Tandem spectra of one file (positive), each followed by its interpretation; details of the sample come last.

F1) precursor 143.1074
97.064(74) = C6H9O+ (loss of C2H6O)
97.102(94) = C7H13+ (loss of CH2O2)
107.085(125) = C8H11+ (loss of 2 H2O)
108.091(63)
109.043(63)
125.097(717) = C8H13O+ (loss of H2O)
126.099(123)
127.052(90)
141.117(90)
143.106(999) = precursor
Result: Likely formula C8H14O2 ([M+H]+, ion C8H15O2+). A better scan would help confirm this. Estimated probability 0.78. It comes off at 1.3 min.
Ranked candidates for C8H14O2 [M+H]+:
  gamma-Octanolactone, CCCCC1CCC(=O)O1 0.07
  3,6-Octanedione, CCC(=O)CCC(=O)CC 0.03
  6-methylheptane-2,5-dione, CC(=O)CCC(=O)C(C)C 0.03
  something else 0.87

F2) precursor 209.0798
135.076(85)
137.060(85) = C8H9O2+ (loss of C3H4O2)
149.064(79)
165.055(79) = C9H9O3+ (loss of C2H4O)
178.062(276)
179.033(126) = C9H7O4+ (loss of C2H6)
181.084(94) = C10H13O3+ (loss of CO)
193.048(116) = C10H9O4+ (loss of CH4)
194.057(273)
209.079(999) = precursor
Result: Ion formula probably C11H13O4+. Estimated probability 0.86. It comes off at 2.2 min.

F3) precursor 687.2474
193.050(81) = C10H9O4+
209.122(79)
276.067(68)
299.052(66)
327.010(71)
494.132(73)
498.150(97)
501.157(999) = C29H25O8+
502.158(189)
503.166(113)
Result: Likely formula C18H20O6 ([2M+Na]+, ion C36H40NaO12+). This ion alone may not settle the call. Estimated probability 0.71. It comes off at 2.2 min.

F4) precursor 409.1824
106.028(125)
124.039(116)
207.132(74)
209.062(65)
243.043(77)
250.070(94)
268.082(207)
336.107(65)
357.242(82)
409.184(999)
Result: Ion formula probably C19H30NaO8+. This ion alone may not settle the call. It comes off at 2.4 min.

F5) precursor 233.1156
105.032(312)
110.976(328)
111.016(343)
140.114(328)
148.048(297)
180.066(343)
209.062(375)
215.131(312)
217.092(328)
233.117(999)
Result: Composition C12H18NaO3+; not identified further. This ion alone may not settle the call. It comes off at 3.2 min.

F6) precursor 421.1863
105.034(558) = C7H5O+ benzoyl
106.037(157)
149.060(999) = C9H9O2+
150.061(87)
161.099(65)
211.098(411) = C11H15O4+
212.104(84)
381.037(79)
402.222(65)
406.247(103)
Result: [2M+H]+ of C11H14O4, probably 2-(2-Hydroxyethoxy)ethyl benzoate, O=C(OCCOCCO)c1ccccc1. Likely class: Benzene and substituted derivatives. This ion alone may not settle the call. Estimated probability 0.71. It comes off at 3.2 min.

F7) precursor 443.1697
109.068(63)
123.042(58)
209.119(60)
233.078(999)
234.082(143)
235.133(123) = C14H19O3+
383.178(80)
441.184(63)
441.258(60)
443.166(146) = precursor
Result: Ion formula probably C22H28NaO8+. A better scan would help confirm this. Estimated probability 0.86. It comes off at 3.2 min.

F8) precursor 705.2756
153.059(126)
171.071(85)
181.050(999) = C9H9O4+
182.052(303)
199.059(187) = C9H11O5+
327.151(104)
331.194(95)
343.101(329) = C15H19O9+
365.144(92) = C15H25O10+
657.704(92)
Result: Likely formula C35H44O15 ([M+H]+, ion C35H45O15+). A better scan would help confirm this. Estimated probability 0.83. It comes off at 3.4 min.
Ranked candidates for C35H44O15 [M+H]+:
  COc1cc(CC(CO)C(CO)Cc2ccc(OC3OC(COC(=O)c4cc(OC)c(O)c(OC)c4)C(O)C(O)C3O)c(OC)c2)ccc1O (in silico) 0.15
  something else 0.85

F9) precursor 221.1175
96.958(44)
105.034(979) = C7H5O+
105.071(44) = C8H9+
106.981(44)
123.057(58)
156.067(49)
159.968(53)
163.075(999) = C10H11O2+ (loss of C3H6O)
164.077(257)
219.145(51)
Result: Ion formula probably C13H17O3+. A better scan would help confirm this. Estimated probability 0.87. It comes off at 5.2 min.

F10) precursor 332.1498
105.034(225) = C7H5O+
106.039(28)
133.101(21)
148.944(14)
149.060(999) = C9H9O2+
150.063(185)
151.062(20)
177.161(14)
314.156(15)
315.180(13)
Result: Likely Diethylene glycol dibenzoate, O=C(OCCOCCOC(=O)c1ccccc1)c1ccccc1 or a close isomer (C18H18O5, [M+NH4]+). Likely class: Benzene and substituted derivatives. Estimated probability 0.88. It comes off at 5.3 min.
Ranked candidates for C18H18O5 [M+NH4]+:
  Diethylene glycol dibenzoate, O=C(OCCOCCOC(=O)c1ccccc1)c1ccccc1 0.48
  something else 0.52

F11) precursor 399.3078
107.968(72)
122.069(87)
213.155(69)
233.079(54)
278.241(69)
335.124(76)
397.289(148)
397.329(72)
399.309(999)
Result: Ion formula probably C21H44NaO5+. This ion alone may not settle the call. It comes off at 6.6 min.

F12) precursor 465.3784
111.116(111) = C8H15+
113.131(105) = C8H17+
133.085(476)
169.190(97)
177.111(169)
213.221(108) = C14H29O+
239.145(125) = C10H23O6+
283.174(493) = C12H27O7+
451.362(999) = C24H51O7+ (loss of CH2)
465.377(185) = precursor
Result: Ion formula probably C25H53O7+. Estimated probability 0.57. It comes off at 6.6 min.
Ranked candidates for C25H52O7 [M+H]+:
  CCCCCCCCCCCCCOCCOCCOCCOCCOCCOCCO 0.29
  CCCCCCCCC(CCCC)OCCOCCOCCOCCOCCOCCO 0.06
  CCCCCCCC(CCCCC)OCCOCCOCCOCCOCCOCCO 0.06
  CCCCCCC(CCCCC)COCCOCCOCCOCCOCCOCCO 0.04
  something else 0.55

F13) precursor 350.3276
107.072(92)
113.138(92)
127.144(112)
128.152(92)
133.086(254)
151.097(999) = C6H15O4+
152.102(92)
243.837(92)
333.297(208) = C19H41O4+ (loss of NH3)
334.303(275)
Result: Likely formula C19H40O4 ([M+NH4]+, ion C19H44NO4+). Likely class: Organooxygen compounds. A better scan would help confirm this. Estimated probability 0.81. It comes off at 6.7 min.

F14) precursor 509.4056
133.086(792)
177.112(414)
183.211(139) = C13H27+
221.138(141)
239.150(163) = C10H23O6+
283.175(153) = C12H27O7+
315.289(169) = C19H39O3+
327.201(999) = C14H31O8+
328.207(127)
509.404(458) = precursor
Result: Likely formula C27H56O8 ([M+H]+, ion C27H57O8+). A better scan would help confirm this. Estimated probability 0.79. It comes off at 6.7 min.
Ranked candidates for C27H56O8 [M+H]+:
  CCCCCCCCCCCCCOCCOCCOCCOCCOCCOCCOCCO 0.20
  CC(C)CCCCCCCCCCOCCOCCOCCOCCOCCOCCOCCO 0.08
  something else 0.72

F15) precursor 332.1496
102.036(81)
105.034(406) = C7H5O+
149.060(999) = C9H9O2+
150.063(81)
151.064(90)
203.020(81)
239.110(81)
239.206(85)
295.193(68)
309.833(107)
Result: Likely Diethylene glycol dibenzoate, O=C(OCCOCCOC(=O)c1ccccc1)c1ccccc1 or a close isomer (C18H18O5, [M+NH4]+). Likely class: Benzene and substituted derivatives. Estimated probability 0.85. It comes off at 7.6 min.
Ranked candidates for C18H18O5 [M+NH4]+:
  Diethylene glycol dibenzoate, O=C(OCCOCCOC(=O)c1ccccc1)c1ccccc1 0.47
  something else 0.53

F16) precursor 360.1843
105.033(266) = C7H5O+
107.965(39)
127.036(41)
151.095(45) = C6H15O4+
163.075(999) = C10H11O2+
164.080(185)
358.284(33)
Result: Likely Di(propylene glycol) dibenzoate, CC(COCC(C)OC(=O)c1ccccc1)OC(=O)c1ccccc1 or a close isomer (C20H22O5, [M+NH4]+). Estimated probability 0.82. It comes off at 7.6 min.
Ranked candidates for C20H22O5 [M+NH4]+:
  Di(propylene glycol) dibenzoate, CC(COCC(C)OC(=O)c1ccccc1)OC(=O)c1ccccc1 0.34
  2-(2-benzoyloxypropoxy)propyl benzoate, CC(COC(=O)c1ccccc1)OCC(C)OC(=O)c1ccccc1 0.14
  2-(1-benzoyloxypropan-2-yloxy)propyl benzoate, CC(COC(=O)c1ccccc1)OC(C)COC(=O)c1ccccc1 0.06
  3-(3-benzoyloxypropoxy)propyl benzoate, O=C(OCCCOCCCOC(=O)c1ccccc1)c1ccccc1 0.04
  something else 0.42

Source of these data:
Sample origin: Homo sapiens
Mass spectrometer: maXis
This injection: material: skin swab
Title: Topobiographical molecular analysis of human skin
